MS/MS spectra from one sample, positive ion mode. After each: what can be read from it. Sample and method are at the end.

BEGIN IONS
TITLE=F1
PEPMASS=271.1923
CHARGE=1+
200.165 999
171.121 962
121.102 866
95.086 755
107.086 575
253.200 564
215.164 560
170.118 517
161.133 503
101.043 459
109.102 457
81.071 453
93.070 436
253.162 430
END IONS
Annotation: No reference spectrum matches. No formula scored well. Small ions: 121.102 C9H13+, 109.102 C8H13+, 107.086 C8H11+, 95.086 C7H11+, 93.070 C7H9+, 81.071 C6H9+. Eluted at 4.4 min.

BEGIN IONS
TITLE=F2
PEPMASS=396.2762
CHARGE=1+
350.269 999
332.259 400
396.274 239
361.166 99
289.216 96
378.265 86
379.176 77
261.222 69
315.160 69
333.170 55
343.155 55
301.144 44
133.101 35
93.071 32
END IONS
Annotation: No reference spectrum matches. Ranked ion formulas (unconfirmed): C22H38NO5+, score 0.87. The first would be C22H37NO5 as [M+H]+. Under C22H38NO5+: fragment formulas: 378.265 C22H36NO4+, 350.269 C21H36NO3+, 332.259 C21H34NO2+, 261.222 C18H29O+. Eluted at 4.2 min.

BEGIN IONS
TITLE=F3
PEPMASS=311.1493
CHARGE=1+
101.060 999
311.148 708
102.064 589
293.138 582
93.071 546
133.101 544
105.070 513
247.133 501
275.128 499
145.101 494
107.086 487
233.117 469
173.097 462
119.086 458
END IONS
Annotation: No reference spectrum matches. No formula scored well. Losses from the precursor: 2 H2O to 275.128, CH2O2 + H2O to 247.133. Small ions: 133.101 C10H13+, 119.086 C9H11+, 107.086 C8H11+, 105.070 C8H9+, 101.060 C5H9O2+, 93.071 C7H9+. Eluted at 4.0 min.

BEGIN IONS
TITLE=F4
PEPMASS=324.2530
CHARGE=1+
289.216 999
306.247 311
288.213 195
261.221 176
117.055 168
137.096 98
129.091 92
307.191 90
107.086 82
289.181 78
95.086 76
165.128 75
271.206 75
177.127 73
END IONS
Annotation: The ion is C19H34NO3+. Eluted at 4.5 min.

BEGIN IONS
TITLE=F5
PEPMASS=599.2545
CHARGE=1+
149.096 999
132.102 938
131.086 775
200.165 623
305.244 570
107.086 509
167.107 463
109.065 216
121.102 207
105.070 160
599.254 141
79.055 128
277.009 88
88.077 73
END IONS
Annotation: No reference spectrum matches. No formula scored well. Small ions: 132.102 C6H14NO2+, 131.086 C10H11+, 121.102 C9H13+, 109.065 C7H9O+, 107.086 C8H11+, 105.070 C8H9+, 88.077 C4H10NO+, 79.055 C6H7+. Eluted at 4.4 min.

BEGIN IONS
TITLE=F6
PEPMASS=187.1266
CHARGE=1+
88.022 999 C3H6NS+ (C6H13N lost)
187.127 438 C9H19N2S+ (precursor)
83.086 205 C6H11+ (C3H8N2S lost)
142.069 43 C7H12NS+ (C2H7N lost)
105.049 39
END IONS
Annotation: [M+H]+ of C9H18N2S, probably 3-cyclohexyl-1,1-dimethylthiourea, CN(C)C(=S)NC1CCCCC1. (p = 0.75). Eluted at 4.5 min.
Possible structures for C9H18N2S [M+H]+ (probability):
  3-cyclohexyl-1,1-dimethylthiourea, CN(C)C(=S)NC1CCCCC1 (0.75)
  something else (0.25)

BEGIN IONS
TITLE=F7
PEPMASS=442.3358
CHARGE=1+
117.091 999 C6H13O2+
173.165 551
175.133 400 C9H19O3+
174.169 260
233.174 232
130.160 215
115.076 189 C6H11O2+
425.313 166 C21H45O8+ (NH3 lost)
407.166 161
347.150 121
93.071 114 C7H9+
361.165 109
393.156 106
133.102 104 C10H13+
END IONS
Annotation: Ion formula probably C21H48NO8+. This scan alone may not settle the call. (p = 0.71). Eluted at 4.3 min.

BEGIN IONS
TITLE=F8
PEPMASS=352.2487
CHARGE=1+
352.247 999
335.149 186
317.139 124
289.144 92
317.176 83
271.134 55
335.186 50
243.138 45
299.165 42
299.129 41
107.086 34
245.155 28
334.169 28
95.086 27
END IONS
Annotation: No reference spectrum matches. No formula scored well. Small ions: 107.086 C8H11+, 95.086 C7H11+. Eluted at 4.0 min.

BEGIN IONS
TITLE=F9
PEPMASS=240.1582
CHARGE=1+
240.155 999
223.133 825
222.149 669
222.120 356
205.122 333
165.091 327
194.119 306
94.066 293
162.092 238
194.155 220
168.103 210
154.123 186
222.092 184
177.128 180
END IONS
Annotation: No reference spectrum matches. No formula scored well. Losses from the precursor: NH3 to 223.133, H2O to 222.149, H2O + NH3 to 205.122. Small ions: 154.123 C9H16NO+, 94.066 C6H8N+. Eluted at 3.9 min.

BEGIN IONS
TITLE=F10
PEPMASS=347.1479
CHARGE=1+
347.149 999 C19H23O6+ (precursor)
329.140 326 C19H21O5+ (H2O lost)
283.136 311
329.174 310
93.071 258 C7H9+
119.086 255 C9H11+
133.102 242 C10H13+
301.145 233 C18H21O4+ (CH2O2 lost)
241.123 221 C16H17O2+ (C3H6O4 lost)
311.166 215
255.139 207 C17H19O2+ (C2H4O4 lost)
301.182 200
159.118 194 C12H15+ (C7H8O6 lost)
171.118 189 C13H15+ (C6H8O6 lost)
END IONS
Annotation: Ion formula probably C19H23O6+. This scan alone may not settle the call. (p = 0.83). Eluted at 3.9 min.
Possible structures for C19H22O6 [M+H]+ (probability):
  Gibberellic acid, C=C1CC23CC1(O)CCC2C12C=CC(O)C(C)(C(=O)O1)C2C3C(=O)O (0.12)
  Ponalactone A, CC(C)C1OC(=O)C=C2C1=CC1OC(=O)C3(C)C(O)C4OC4C2(C)C13 (0.04)
  something else (0.84)

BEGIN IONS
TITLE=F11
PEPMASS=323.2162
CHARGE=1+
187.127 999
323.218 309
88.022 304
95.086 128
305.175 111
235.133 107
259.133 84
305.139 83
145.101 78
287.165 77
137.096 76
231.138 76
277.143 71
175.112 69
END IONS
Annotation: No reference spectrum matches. No formula scored well. Small ions: 145.101 C11H13+, 137.096 C9H13O+, 95.086 C7H11+. Eluted at 4.0 min.

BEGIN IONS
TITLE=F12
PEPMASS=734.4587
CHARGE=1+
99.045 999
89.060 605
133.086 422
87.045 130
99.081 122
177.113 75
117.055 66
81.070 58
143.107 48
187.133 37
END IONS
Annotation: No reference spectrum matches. Ranked ion formulas (unconfirmed): C39H64N3O10+, score 0.12. Small ions: 117.055 C5H9O3+, 99.081 C6H11O+, 99.045 C5H7O2+, 89.060 C4H9O2+, 87.045 C4H7O2+, 81.070 C6H9+. Possible markers: 89.060 (polyethylene glycol unit). Eluted at 4.1 min.

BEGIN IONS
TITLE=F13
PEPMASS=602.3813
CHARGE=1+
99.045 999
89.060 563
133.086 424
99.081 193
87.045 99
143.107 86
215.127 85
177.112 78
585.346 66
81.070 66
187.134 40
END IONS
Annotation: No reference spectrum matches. Ranked ion formulas (unconfirmed): C33H52N3O7+, score 0.16. Small ions: 133.086 C6H13O3+, 99.081 C6H11O+, 99.045 C5H7O2+, 89.060 C4H9O2+, 87.045 C4H7O2+, 81.070 C6H9+. Possible markers: 133.086 (polyethylene glycol unit), 89.060 (polyethylene glycol unit). Eluted at 4.1 min.

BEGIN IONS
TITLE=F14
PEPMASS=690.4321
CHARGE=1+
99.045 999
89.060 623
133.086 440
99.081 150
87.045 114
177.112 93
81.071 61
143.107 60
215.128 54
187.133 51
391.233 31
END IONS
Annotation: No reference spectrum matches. Ranked ion formulas (unconfirmed): C37H60N3O9+, score 0.20. Small ions: 143.107 C8H15O2+, 133.086 C6H13O3+, 99.081 C6H11O+, 99.045 C5H7O2+, 89.060 C4H9O2+, 87.045 C4H7O2+, 81.071 C6H9+. Possible markers: 133.086 (polyethylene glycol unit), 89.060 (polyethylene glycol unit). Eluted at 4.1 min.

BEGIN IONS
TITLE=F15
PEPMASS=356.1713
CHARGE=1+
321.171 999
339.144 954 C17H23O7+ (NH3 lost)
321.134 948 C17H21O6+ (H2O + NH3 lost)
293.139 624 C16H21O5+ (CH5NO2 lost)
303.160 564
100.076 477
339.181 456
275.164 435
275.129 386 C16H19O4+ (CH7NO3 lost)
257.154 345
279.123 303 C15H19O5+ (C2H7NO2 lost)
303.124 302 C17H19O5+ (2 H2O + NH3 lost)
261.113 296 C15H17O4+ (C2H9NO3 lost)
324.145 274 C16H22NO6+ (CH4O lost)
END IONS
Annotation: The ion is C17H26NO7+. (p = 1.00). Eluted at 4.0 min.

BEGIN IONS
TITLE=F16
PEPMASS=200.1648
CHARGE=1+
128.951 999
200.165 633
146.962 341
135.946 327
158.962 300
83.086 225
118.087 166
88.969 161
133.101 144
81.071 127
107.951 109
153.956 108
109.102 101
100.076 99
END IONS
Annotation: Ion formula probably C11H22NO2+. This scan alone may not settle the call. Much of the strong signal is not assigned to this ion. Eluted at 4.2 min.

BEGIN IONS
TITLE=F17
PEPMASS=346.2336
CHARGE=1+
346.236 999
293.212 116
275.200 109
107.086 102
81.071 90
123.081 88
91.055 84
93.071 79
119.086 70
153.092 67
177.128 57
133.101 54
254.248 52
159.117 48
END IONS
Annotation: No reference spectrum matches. Ranked ion formulas (unconfirmed): C16H32N3O5+, score 0.37. Small ions: 133.101 C10H13+, 123.081 C8H11O+, 119.086 C9H11+, 107.086 C8H11+, 93.071 C7H9+, 91.055 C7H7+, 81.071 C6H9+. Possible markers: 91.055 (benzyl or tropylium). Eluted at 4.5 min.

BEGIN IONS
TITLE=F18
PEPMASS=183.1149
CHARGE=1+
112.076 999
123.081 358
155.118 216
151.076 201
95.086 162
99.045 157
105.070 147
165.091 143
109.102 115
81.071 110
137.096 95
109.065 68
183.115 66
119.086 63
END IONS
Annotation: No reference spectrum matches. No formula scored well. Small ions: 137.096 C9H13O+, 123.081 C8H11O+, 119.086 C9H11+, 112.076 C6H10NO+, 109.102 C8H13+, 109.065 C7H9O+, 105.070 C8H9+, 99.045 C5H7O2+, 95.086 C7H11+, 81.071 C6H9+. Eluted at 3.9 min.

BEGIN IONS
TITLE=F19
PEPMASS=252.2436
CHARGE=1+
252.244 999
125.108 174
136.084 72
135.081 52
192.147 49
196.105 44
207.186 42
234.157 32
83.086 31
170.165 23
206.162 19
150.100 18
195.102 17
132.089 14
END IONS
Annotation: Ion C15H30N3+, likely [M+H]+ of C15H29N3; structure open. Eluted at 4.0 min.

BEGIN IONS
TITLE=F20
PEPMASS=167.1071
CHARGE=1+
84.960 999
107.086 994 C8H11+ (C2H4O2 lost)
149.096 461 C10H13O+ (H2O lost)
121.102 320 C9H13+ (CH2O2 lost)
167.107 287 C10H15O2+ (precursor)
109.065 281 C7H9O+ (C3H6O lost)
93.071 185 C7H9+ (C3H6O2 lost)
79.055 161 C6H7+ (C4H8O2 lost)
102.971 135
105.070 134 C8H9+ (C2H6O2 lost)
81.071 110 C6H9+ (C4H6O2 lost)
131.086 83 C10H11+ (2 H2O lost)
139.112 68 C9H15O+ (CO lost)
139.076 67 C8H11O2+ (C2H4 lost)
END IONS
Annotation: The ion is C10H15O2+. (p = 1.00). Eluted at 3.9 min.

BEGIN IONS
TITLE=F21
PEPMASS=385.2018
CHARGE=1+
285.152 999
93.070 479 C7H9+
133.101 459 C10H13+
157.102 432 C12H13+
121.101 427 C9H13+
101.060 424 C5H9O2+
99.045 396 C5H7O2+
367.195 396
159.117 394 C12H15+
107.086 386 C8H11+
385.205 318 C23H29O5+ (precursor)
105.070 306 C8H9+
141.037 303
83.050 291 C5H7O+
END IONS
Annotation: Ion formula probably C23H29O5+. (p = 0.58). Eluted at 3.8 min.

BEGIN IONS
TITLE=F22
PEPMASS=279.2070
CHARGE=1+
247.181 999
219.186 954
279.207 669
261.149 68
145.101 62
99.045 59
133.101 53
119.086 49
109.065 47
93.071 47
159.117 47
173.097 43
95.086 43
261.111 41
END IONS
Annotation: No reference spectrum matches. Ranked ion formulas (unconfirmed): C16H27N2O2+, score 0.53. The first would be C16H26N2O2 as [M+H]+. Under C16H27N2O2+: assigned ions: 247.181 C15H23N2O+, 219.186 C14H23N2+, 159.117 C12H15+, 145.101 C11H13+, 133.101 C10H13+, 119.086 C9H11+, 109.065 C7H9O+, 99.045 C5H7O2+, 95.086 C7H11+, 93.071 C7H9+. Losses from the precursor: CH4O to 247.181, C2H4O2 to 219.186. Eluted at 4.1 min.

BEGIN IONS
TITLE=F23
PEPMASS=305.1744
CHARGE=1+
305.175 999 C18H25O4+ (precursor)
132.102 707
145.101 539 C11H13+ (C7H12O4 lost)
287.165 402 C18H23O3+ (H2O lost)
200.165 306
269.155 215 C18H21O2+ (2 H2O lost)
93.071 207 C7H9+
109.065 206 C7H9O+ (C11H16O3 lost)
119.086 205 C9H11+ (C9H14O4 lost)
133.101 199 C10H13+ (C8H12O4 lost)
259.170 198 C17H23O2+ (CH2O2 lost)
143.086 185 C11H11+ (C7H14O4 lost)
107.086 183 C8H11+ (C10H14O4 lost)
191.106 177 C12H15O2+ (C6H10O2 lost)
END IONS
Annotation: The ion is C18H25O4+. (p = 1.00). Eluted at 4.4 min.

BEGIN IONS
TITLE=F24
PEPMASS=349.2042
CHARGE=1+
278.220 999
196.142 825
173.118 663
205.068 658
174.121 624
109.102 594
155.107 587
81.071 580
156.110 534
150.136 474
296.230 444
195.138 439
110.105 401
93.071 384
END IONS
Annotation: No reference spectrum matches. No formula scored well. Small ions: 109.102 C8H13+, 93.071 C7H9+, 81.071 C6H9+. Eluted at 4.3 min.

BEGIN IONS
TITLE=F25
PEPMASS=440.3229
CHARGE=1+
115.076 999 C6H11O2+
355.227 362
117.091 272 C6H13O2+
97.065 222 C6H9O+
295.207 178
405.195 149
135.080 123 C9H11O+
175.134 102 C9H19O3+
173.166 101
86.097 95
107.087 81 C8H11+
93.071 79 C7H9+
387.181 76
345.173 76
END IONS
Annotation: Ion C21H46NO8+, likely [M+NH4]+ of C21H42O8; structure open. Class: Organooxygen compounds. (p = 0.89). Eluted at 4.4 min.

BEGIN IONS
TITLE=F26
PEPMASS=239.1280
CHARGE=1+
221.118 999 C13H17O3+ (H2O lost)
193.123 705 C12H17O2+ (CH2O2 lost)
221.165 660
239.128 602 C13H19O4+ (precursor)
203.107 486 C13H15O2+ (2 H2O lost)
179.107 168 C11H15O2+ (C2H4O2 lost)
175.112 152 C12H15O+ (CH2O2 + H2O lost)
105.070 143 C8H9+ (C5H10O4 lost)
95.061 114
163.075 111 C10H11O2+ (C3H8O2 lost)
151.076 96 C9H11O2+ (C4H8O2 lost)
123.081 96 C8H11O+ (C5H8O3 lost)
193.170 83
133.101 65 C10H13+ (C3H6O4 lost)
END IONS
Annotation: Ion C13H19O4+, likely [M+H]+ of C13H18O4; structure open. (p = 0.72). Eluted at 4.0 min.

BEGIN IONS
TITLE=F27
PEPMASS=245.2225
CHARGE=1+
156.139 999 C9H18NO+ (C4H11NO lost)
245.223 271 C13H29N2O2+ (precursor)
130.159 161 C8H20N+ (C5H9NO2 lost)
203.107 158
153.091 145
139.076 136
100.076 120 C5H10NO+ (C8H19NO lost)
181.086 105
135.081 103
107.086 80 C8H11+ (C5H18N2O2 lost)
163.076 78
227.107 73
125.096 68 C8H13O+ (C5H16N2O lost)
157.102 67
END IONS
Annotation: Ion formula probably C13H29N2O2+. (p = 0.78). Eluted at 4.5 min.

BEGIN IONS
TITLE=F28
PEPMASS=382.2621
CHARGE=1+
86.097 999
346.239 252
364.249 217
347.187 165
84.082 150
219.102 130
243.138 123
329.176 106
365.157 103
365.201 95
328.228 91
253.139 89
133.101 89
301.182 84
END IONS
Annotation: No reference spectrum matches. No formula scored well. Small ions: 133.101 C10H13+, 86.097 C5H12N+, 84.082 C5H10N+. Possible markers: 86.097 (leucine or isoleucine immonium), 84.082 (lysine or pipecolate immonium). Eluted at 4.4 min.

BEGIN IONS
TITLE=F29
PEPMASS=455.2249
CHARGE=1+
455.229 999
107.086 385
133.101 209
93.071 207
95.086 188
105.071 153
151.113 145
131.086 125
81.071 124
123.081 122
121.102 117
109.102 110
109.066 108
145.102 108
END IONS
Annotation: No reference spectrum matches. Ranked ion formulas (unconfirmed): C21H36NaO9+, score 0.21. Small ions: 151.113 C10H15O+, 145.102 C11H13+, 133.101 C10H13+, 131.086 C10H11+, 123.081 C8H11O+, 121.102 C9H13+, 109.102 C8H13+, 109.066 C7H9O+, 107.086 C8H11+, 105.071 C8H9+, 95.086 C7H11+, 93.071 C7H9+, 81.071 C6H9+. Eluted at 4.5 min.

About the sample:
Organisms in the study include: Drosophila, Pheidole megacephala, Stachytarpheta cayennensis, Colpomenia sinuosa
MS platform: Q Exactive
Latitude and longitude as deposited: 21.64 N, 158.07 W
Extract: methanol (100%)
Method: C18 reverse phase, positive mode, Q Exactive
Material: seawater dissolved organic matter
Title: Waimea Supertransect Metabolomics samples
